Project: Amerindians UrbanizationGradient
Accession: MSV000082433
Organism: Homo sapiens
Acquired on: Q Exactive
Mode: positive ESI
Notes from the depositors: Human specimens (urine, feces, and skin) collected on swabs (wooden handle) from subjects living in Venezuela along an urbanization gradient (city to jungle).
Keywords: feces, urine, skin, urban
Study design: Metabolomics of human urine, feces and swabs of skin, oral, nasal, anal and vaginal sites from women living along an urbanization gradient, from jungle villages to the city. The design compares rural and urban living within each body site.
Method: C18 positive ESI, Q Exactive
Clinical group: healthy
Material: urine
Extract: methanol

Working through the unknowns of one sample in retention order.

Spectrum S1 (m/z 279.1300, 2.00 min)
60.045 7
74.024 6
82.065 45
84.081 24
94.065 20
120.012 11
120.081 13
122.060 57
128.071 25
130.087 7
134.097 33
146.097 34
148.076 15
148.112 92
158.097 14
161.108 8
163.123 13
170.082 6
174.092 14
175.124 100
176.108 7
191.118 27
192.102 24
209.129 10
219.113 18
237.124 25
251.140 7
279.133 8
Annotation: Small ions: 170.082 C8H12NO3+, 163.123 C10H15N2+, 148.112 C10H14N+, 134.097 C9H12N+, 130.087 C6H12NO2+, 120.081 C8H10N+, 94.065 C6H8N+, 84.081 C5H10N+, 82.065 C5H8N+, 74.024 C2H4NO2+, 60.045 C2H6NO+. No formula scored well. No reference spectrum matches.

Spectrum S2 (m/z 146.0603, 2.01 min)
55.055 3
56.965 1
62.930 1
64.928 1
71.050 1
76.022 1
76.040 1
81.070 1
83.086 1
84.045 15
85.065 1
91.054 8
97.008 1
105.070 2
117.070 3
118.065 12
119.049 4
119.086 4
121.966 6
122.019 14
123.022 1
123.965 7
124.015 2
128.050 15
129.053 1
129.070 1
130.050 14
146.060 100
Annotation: Ion formula C9H8NO+; adduct and structure open.

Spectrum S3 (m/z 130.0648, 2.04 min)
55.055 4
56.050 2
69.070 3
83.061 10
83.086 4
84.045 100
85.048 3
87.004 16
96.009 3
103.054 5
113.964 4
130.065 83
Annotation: Best ion formula, uncertain: C9H8N+. May be an in-source fragment. Some main peaks are unassigned, so the spectrum may be mixed.

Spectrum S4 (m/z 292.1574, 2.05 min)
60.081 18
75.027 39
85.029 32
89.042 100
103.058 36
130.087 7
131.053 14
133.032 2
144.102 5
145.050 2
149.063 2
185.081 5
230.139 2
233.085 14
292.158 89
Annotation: Best ion formula, uncertain: C13H26NO4S+. A better scan would help confirm this. (p = 0.77).
Peak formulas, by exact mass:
m/z 60.081 C3H10N+
m/z 75.027 C3H7S+
m/z 85.029 C4H5O2+
m/z 89.042 C4H9S+
m/z 103.058 C5H11S+ (C8H15NO4 lost)
m/z 130.087 C6H12NO2+ (C7H14O2S lost)
m/z 131.053 C6H11OS+ (C7H15NO3 lost)
m/z 144.102 C7H14NO2+ (C6H12O2S lost)
m/z 185.081 C9H13O4+ (C4H13NS lost)
m/z 233.085 C10H17O4S+ (C3H9N lost)
m/z 292.158 C13H26NO4S+ precursor

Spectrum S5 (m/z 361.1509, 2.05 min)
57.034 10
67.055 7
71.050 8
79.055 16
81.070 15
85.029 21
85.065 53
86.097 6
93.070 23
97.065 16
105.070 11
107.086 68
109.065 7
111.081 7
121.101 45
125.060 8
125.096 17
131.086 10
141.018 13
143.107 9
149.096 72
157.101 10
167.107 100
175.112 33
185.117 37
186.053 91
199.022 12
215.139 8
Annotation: Best ion formula, uncertain: C16H25O9+. (p = 0.77).
Peak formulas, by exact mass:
m/z 57.034 C3H5O+
m/z 67.055 C5H7+
m/z 71.050 C4H7O+
m/z 79.055 C6H7+
m/z 81.070 C6H9+
m/z 85.029 C4H5O2+
m/z 85.065 C5H9O+
m/z 93.070 C7H9+
m/z 97.065 C6H9O+
m/z 105.070 C8H9+
m/z 107.086 C8H11+
m/z 109.065 C7H9O+
m/z 111.081 C7H11O+
m/z 121.101 C9H13+
m/z 125.060 C7H9O2+
m/z 125.096 C8H13O+
m/z 131.086 C10H11+
m/z 141.018 C6H5O4+
m/z 143.107 C8H15O2+
m/z 149.096 C10H13O+
m/z 157.101 C12H13+
m/z 167.107 C10H15O2+ (C6H10O7 lost)
m/z 175.112 C12H15O+ (C4H10O8 lost)
m/z 185.117 C10H17O3+ (C6H8O6 lost)
m/z 186.053 C8H10O5+•

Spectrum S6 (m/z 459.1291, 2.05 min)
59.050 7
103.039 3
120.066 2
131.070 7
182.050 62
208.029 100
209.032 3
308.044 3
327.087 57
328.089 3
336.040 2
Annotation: [M+H]+ of C16H22N6O8S, probably CSc1nc(NC(=O)NC(C(=O)O)C(C)O)c2ncn(C3OC(CO)C(O)C3O)c2n1. Class: Purine nucleosides. (p = 0.74).
Chance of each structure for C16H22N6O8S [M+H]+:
CSc1nc(NC(=O)NC(C(=O)O)C(C)O)c2ncn(C3OC(CO)C(O)C3O)c2n1, p=0.74
not listed, p=0.26
Peak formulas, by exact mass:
m/z 59.050 C3H7O+
m/z 131.070 C6H11O3+
m/z 182.050 C6H8N5S+
m/z 208.029 C7H6N5OS+
m/z 327.087 C11H15N6O4S+ (piece *n1cnc2c(NC(=O)NC(C(=O)O)C(C)O)nc(SC)nc21)

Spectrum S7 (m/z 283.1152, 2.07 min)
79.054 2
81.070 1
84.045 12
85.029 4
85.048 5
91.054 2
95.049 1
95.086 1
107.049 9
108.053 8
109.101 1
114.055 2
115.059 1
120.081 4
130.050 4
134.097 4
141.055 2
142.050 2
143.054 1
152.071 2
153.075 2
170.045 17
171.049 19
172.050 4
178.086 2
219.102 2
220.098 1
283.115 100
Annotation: Small ions: 141.055 C7H9O3+, 134.097 C9H12N+, 130.050 C5H8NO3+, 120.081 C8H10N+, 114.055 C5H8NO2+, 109.101 C8H13+, 95.086 C7H11+, 91.054 C7H7+, 85.029 C4H5O2+, 84.045 C4H6NO+, 81.070 C6H9+, 79.054 C6H7+. No formula scored well. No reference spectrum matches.

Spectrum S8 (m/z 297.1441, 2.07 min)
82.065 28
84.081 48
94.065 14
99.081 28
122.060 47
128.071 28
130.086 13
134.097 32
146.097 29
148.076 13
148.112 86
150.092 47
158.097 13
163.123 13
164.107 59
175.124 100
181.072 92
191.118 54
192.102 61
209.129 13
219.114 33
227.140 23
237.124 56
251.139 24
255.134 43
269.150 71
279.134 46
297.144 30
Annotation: Likely formula C14H20N2O5 ([M+H]+, ion C14H21N2O5+). Class: Carboxylic acids and derivatives. (p = 0.77).
Chance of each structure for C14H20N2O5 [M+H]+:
CC(=O)NC(CCCCn1c(C=O)ccc1CO)C(=O)O (in silico), p=0.15
not listed, p=0.85
Peak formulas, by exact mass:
m/z 82.065 C5H8N+
m/z 84.081 C5H10N+
m/z 94.065 C6H8N+
m/z 99.081 C6H11O+ (C8H10N2O4 lost)
m/z 122.060 C7H8NO+ (C7H13NO4 lost)
m/z 128.071 C6H10NO2+ (C8H11NO3 lost)
m/z 130.086 C6H12NO2+ (C8H9NO3 lost)
m/z 134.097 C9H12N+ (C5H9NO5 lost)
m/z 146.097 C10H12N+ (C4H9NO5 lost)
m/z 148.076 C9H10NO+ (C5H11NO4 lost)
m/z 148.112 C10H14N+ (C4H7NO5 lost)
m/z 150.092 C9H12NO+ (C5H9NO4 lost)
m/z 158.097 C11H12N+ (C3H9NO5 lost)
m/z 163.123 C10H15N2+ (C4H6O5 lost)
m/z 164.107 C10H14NO+ (C4H7NO4 lost)
m/z 175.124 C11H15N2+ (C3H6O5 lost)
m/z 191.118 C11H15N2O+ (C3H6O4 lost)
m/z 192.102 C11H14NO2+ (C3H7NO3 lost)
m/z 209.129 C11H17N2O2+ (C3H4O3 lost)
m/z 219.114 C12H15N2O2+ (C2H6O3 lost)
m/z 227.140 C11H19N2O3+ (C3H2O2 lost)
m/z 237.124 C12H17N2O3+ (C2H4O2 lost)
m/z 251.139 C13H19N2O3+ (CH2O2 lost)
m/z 255.134 C12H19N2O4+ (C2H2O lost)
m/z 269.150 C13H21N2O4+ (CO lost)
m/z 279.134 C14H19N2O4+ (H2O lost)
m/z 297.144 C14H21N2O5+ precursor

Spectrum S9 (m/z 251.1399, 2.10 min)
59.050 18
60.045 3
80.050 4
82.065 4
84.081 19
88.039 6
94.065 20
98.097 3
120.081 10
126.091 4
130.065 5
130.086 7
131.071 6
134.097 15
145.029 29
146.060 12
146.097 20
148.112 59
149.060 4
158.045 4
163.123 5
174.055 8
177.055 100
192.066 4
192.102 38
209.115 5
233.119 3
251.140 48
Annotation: Best ion formula, uncertain: C13H19N2O3+. (p = 0.67).
Chance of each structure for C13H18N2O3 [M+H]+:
COc1cc(C=CC(=O)NCCCN)ccc1O, p=0.33
not listed, p=0.67
Peak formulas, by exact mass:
m/z 59.050 C3H7O+ (C10H12N2O2 lost)
m/z 80.050 C5H6N+ (C8H13NO3 lost)
m/z 84.081 C5H10N+ (C8H9NO3 lost)
m/z 88.039 C3H6NO2+ (C10H13NO lost)
m/z 94.065 C6H8N+ (C7H11NO3 lost)
m/z 120.081 C8H10N+ (C5H9NO3 lost)
m/z 130.065 C9H8N+ (C4H11NO3 lost)
m/z 130.086 C6H12NO2+ (C7H7NO lost)
m/z 131.071 C6H11O3+ (C7H8N2 lost)
m/z 134.097 C9H12N+ (C4H7NO3 lost)
m/z 146.060 C9H8NO+ (C4H11NO2 lost)
m/z 146.097 C10H12N+ (C3H7NO3 lost)
m/z 148.112 C10H14N+ (C3H5NO3 lost)
m/z 163.123 C10H15N2+ (C3H4O3 lost)
m/z 174.055 C10H8NO2+ (C3H11NO lost)
m/z 177.055 C10H9O3+ (C3H10N2 lost)
m/z 192.102 C11H14NO2+ (C2H5NO lost)
m/z 251.140 C13H19N2O3+ precursor

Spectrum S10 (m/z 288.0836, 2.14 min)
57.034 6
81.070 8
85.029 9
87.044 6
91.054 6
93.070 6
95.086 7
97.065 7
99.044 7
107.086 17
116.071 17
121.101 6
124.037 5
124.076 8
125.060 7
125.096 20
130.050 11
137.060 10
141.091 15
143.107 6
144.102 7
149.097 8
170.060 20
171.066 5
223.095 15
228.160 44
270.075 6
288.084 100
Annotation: Small ions: 149.097 C10H13O+, 130.050 C5H8NO3+, 125.060 C7H9O2+, 124.076 C7H10NO+, 121.101 C9H13+, 116.071 C5H10NO2+, 107.086 C8H11+, 95.086 C7H11+, 93.070 C7H9+, 91.054 C7H7+, 87.044 C4H7O2+, 85.029 C4H5O2+, 81.070 C6H9+, 57.034 C3H5O+. No formula scored well. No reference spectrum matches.

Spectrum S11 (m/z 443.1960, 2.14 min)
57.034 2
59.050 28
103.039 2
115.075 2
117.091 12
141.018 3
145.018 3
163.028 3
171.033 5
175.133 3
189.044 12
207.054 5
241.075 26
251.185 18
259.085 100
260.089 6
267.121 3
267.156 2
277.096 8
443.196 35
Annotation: Small ions: 59.050 C3H7O+. Formula candidates: C19H31N4O6S+ (100% of fragment height). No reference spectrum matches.

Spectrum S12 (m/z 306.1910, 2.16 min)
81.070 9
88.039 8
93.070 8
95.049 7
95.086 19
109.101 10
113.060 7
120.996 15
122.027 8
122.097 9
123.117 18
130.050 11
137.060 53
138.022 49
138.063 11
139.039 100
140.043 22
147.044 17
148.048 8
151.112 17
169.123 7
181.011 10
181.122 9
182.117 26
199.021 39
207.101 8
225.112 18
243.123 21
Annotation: Best ion formula, uncertain: C14H28NO6+. A better scan would help confirm this. (p = 0.71).
Peak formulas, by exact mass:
m/z 81.070 C6H9+
m/z 93.070 C7H9+
m/z 95.049 C6H7O+
m/z 95.086 C7H11+
m/z 109.101 C8H13+ (C6H15NO6 lost)
m/z 113.060 C6H9O2+ (C8H19NO4 lost)
m/z 123.117 C9H15+ (C5H13NO6 lost)
m/z 137.060 C8H9O2+ (C6H19NO4 lost)
m/z 139.039 C7H7O3+ (C7H21NO3 lost)
m/z 147.044 C9H7O2+ (C5H21NO4 lost)
m/z 151.112 C10H15O+ (C4H13NO5 lost)
m/z 169.123 C10H17O2+ (C4H11NO4 lost)
m/z 181.122 C11H17O2+ (C3H11NO4 lost)
m/z 207.101 C12H15O3+ (C2H13NO3 lost)
m/z 225.112 C12H17O4+ (C2H11NO2 lost)
m/z 243.123 C12H19O5+ (C2H9NO lost)

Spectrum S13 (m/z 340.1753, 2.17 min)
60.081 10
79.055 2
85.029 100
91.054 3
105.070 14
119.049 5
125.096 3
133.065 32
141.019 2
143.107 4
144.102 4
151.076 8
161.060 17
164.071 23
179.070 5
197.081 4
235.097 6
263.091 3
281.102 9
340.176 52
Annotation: A weak lead: CAR 10:4;O2, C17H25NO6, [M+H]+. (p = 0.54).
Peak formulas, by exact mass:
m/z 60.081 C3H10N+
m/z 85.029 C4H5O2+
m/z 105.070 C8H9+
m/z 119.049 C8H7O+
m/z 133.065 C9H9O+
m/z 143.107 C8H15O2+ (C9H11NO4 lost)
m/z 144.102 C7H14NO2+ (C10H12O4 lost)
m/z 151.076 C9H11O2+ (C8H15NO4 lost)
m/z 161.060 C10H9O2+ (C7H17NO4 lost)
m/z 164.071 C9H10NO2+ (C8H16O4 lost)
m/z 179.070 C10H11O3+ (C7H15NO3 lost)
m/z 235.097 C13H15O4+ (C4H11NO2 lost)
m/z 281.102 C14H17O6+ (C3H9N lost)
m/z 340.176 C17H26NO6+ precursor

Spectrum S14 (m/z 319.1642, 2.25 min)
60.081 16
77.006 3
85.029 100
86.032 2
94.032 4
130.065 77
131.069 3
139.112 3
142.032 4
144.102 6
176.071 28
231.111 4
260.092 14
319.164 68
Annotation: [M+H]+ of C17H22N2O4, probably C[N+](C)(C)CC(CC(=O)[O-])OC(=O)Cc1c[nH]c2ccccc12. (p = 0.72).
Chance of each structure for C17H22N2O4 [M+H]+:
C[N+](C)(C)CC(CC(=O)[O-])OC(=O)Cc1c[nH]c2ccccc12, p=0.72
not listed, p=0.28
Peak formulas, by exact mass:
m/z 60.081 C3H10N+ protonated trimethylamine
m/z 85.029 C4H5O2+ acylcarnitine marker
m/z 130.065 C9H8N+ indolylmethyl (quinolinium)
m/z 144.102 C7H14NO2+ (piece *C(CC(=O)[O-])C[N+](C)(C)C)
m/z 176.071 C10H10NO2+ (piece *OC(=O)Cc1c[nH]c2ccccc12)
m/z 260.092 C14H14NO4+ (C3H9N lost)
m/z 319.164 C17H23N2O4+ precursor

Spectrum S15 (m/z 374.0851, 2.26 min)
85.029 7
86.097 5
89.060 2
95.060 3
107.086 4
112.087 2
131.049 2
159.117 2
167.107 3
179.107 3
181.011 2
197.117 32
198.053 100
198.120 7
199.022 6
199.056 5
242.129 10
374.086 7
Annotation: Precursor loses C6H8O6 to 198.053. Small ions: 85.029 C4H5O2+. No formula scored well. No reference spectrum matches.
